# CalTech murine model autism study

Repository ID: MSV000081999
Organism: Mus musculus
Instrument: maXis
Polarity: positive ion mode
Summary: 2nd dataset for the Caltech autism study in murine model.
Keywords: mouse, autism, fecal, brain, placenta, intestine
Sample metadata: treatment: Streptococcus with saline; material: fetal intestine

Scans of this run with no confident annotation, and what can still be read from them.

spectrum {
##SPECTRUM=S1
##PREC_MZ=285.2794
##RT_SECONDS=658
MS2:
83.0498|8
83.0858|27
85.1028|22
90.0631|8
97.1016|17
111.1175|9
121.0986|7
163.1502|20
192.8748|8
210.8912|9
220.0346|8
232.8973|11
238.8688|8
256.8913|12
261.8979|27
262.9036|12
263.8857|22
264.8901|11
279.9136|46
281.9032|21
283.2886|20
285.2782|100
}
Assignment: Ion formula probably C18H37O2+. Some main peaks are unassigned, so the spectrum may be mixed.

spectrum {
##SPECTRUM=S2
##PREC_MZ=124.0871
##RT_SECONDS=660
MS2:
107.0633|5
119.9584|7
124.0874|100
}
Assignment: Composition C6H10N3+; not identified further. A better scan would help confirm this.

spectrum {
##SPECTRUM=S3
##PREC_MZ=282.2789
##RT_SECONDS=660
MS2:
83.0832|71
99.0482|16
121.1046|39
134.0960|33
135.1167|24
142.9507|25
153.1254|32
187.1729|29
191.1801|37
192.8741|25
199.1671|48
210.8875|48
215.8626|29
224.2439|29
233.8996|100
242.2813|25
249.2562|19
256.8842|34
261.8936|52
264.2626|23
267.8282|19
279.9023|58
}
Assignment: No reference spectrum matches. No formula scored well.

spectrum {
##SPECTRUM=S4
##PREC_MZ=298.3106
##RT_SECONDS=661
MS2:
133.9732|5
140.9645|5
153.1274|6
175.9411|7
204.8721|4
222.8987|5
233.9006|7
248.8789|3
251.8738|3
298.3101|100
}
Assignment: Ion formula probably C19H40NO+.

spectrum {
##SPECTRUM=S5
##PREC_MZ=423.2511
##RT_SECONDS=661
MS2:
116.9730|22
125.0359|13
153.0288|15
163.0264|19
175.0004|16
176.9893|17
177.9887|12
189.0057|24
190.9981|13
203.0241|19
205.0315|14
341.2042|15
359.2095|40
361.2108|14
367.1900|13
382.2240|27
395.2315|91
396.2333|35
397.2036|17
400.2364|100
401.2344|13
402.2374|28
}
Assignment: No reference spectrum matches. No formula scored well. Low-mass fragments fit 153.0288 C6H5N2O3+.

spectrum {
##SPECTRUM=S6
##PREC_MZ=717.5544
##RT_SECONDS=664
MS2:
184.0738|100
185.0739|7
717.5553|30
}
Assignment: Ion formula probably C39H78N2O7P+.
Peak assignments: 717.5553 precursor; 184.0738 C5H15NO4P+

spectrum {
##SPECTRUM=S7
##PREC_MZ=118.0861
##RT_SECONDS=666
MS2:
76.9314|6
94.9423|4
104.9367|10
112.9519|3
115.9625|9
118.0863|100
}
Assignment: Ion formula probably C5H12NO2+.

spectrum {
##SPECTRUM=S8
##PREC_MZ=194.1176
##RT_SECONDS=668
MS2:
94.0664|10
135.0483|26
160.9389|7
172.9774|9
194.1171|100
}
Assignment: Ion formula probably C11H16NO2+.

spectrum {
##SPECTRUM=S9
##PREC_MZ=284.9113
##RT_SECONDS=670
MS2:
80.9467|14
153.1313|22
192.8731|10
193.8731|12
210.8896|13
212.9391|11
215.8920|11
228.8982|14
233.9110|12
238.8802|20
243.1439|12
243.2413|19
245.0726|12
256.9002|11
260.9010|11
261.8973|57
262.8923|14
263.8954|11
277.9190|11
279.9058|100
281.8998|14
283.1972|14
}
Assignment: Reads as inorganic or metal-containing ion.

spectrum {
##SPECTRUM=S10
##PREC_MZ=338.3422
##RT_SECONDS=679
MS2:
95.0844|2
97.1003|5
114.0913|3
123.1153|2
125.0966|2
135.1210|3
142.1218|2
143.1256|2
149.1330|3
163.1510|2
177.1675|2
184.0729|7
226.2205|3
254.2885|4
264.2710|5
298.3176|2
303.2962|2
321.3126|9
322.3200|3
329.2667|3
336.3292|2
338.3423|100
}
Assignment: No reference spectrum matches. No formula scored well. Low-mass fragments fit 125.0966 C8H13O+, 114.0913 C6H12NO+.

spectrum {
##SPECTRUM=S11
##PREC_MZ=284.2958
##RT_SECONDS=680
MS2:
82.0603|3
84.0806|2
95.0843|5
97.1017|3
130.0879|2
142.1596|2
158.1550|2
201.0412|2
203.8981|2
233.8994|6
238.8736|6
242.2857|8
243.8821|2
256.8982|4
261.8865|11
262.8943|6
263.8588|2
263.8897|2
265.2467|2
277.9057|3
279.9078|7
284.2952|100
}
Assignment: Ion formula probably C18H38NO+.

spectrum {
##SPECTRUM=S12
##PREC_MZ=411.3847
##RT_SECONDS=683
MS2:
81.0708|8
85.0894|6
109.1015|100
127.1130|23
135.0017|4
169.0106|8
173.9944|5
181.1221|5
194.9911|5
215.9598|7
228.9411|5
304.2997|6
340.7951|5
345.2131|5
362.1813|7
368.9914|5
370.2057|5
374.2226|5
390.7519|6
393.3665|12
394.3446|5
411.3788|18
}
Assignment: Composition C26H51O3+; not identified further. A better scan would help confirm this.
Peak assignments: 411.3788 precursor; 181.1221 C11H17O2+; 109.1015 C8H13+; 81.0708 C6H9+

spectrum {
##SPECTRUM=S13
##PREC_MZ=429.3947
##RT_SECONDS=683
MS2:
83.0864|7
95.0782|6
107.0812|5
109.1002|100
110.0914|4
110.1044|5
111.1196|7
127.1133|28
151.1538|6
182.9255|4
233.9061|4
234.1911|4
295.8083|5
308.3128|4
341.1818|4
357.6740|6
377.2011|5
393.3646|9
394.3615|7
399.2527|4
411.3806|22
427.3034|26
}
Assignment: Ion formula probably C26H53O4+.
Peak assignments: 109.1002 C8H13+; 83.0864 C6H11+

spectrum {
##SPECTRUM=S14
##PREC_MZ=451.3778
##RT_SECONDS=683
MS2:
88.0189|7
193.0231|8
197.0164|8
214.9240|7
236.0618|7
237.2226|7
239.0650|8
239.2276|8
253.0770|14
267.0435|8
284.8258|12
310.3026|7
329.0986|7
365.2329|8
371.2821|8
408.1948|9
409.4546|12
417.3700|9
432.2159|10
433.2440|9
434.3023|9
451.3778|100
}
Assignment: Ion formula probably C26H52NaO4+. This ion alone may not settle the call.

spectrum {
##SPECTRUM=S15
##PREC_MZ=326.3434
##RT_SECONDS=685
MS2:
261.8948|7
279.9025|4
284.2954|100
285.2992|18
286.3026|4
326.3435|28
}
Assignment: Ion formula probably C21H44NO+. A better scan would help confirm this.
Peak assignments: 326.3435 precursor; 284.2954 C18H38NO+
